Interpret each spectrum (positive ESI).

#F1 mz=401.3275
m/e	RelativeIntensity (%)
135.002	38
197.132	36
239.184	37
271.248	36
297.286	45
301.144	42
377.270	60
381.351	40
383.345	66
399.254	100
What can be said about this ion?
No annotation. Observed at 8.1 min.

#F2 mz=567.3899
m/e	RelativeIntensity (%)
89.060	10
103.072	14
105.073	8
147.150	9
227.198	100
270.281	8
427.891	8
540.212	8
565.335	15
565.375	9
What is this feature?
By mass alone: 147.150 C7H19N2O+, 89.060 C4H9O2+. Observed at 6.8 min.

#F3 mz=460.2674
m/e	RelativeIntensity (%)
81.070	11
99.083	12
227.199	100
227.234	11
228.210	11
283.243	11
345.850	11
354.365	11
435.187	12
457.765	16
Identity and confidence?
By mass alone: 81.070 C6H9+. Candidate ion formulas, none certain: C26H38NO6+, score 0.10. Observed at 6.6 min.

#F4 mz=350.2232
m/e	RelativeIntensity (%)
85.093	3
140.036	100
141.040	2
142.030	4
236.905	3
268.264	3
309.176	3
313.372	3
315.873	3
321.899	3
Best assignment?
Candidate ion formulas, none certain: C22H28N3O+, score 0.13. Observed at 5.6 min.

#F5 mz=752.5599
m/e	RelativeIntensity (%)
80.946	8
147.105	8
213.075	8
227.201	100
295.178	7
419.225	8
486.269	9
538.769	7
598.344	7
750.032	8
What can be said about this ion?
Tentatively the lipid PE 38:3 (C43H80NO8P, [M+H-H2O]+). Observed at 9.0 min.
Assigned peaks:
m/z 419.225 C20H36O7P+
m/z 227.201 C14H27O2+

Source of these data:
Species: Homo sapiens
Mass spectrometer: maXis
Run details: clinical group: healthy; extract: ethanol-water 1:1; material: facial skin swab; method: C18 reverse phase, ESI positive, maXis
Title: Shiseido skin samples
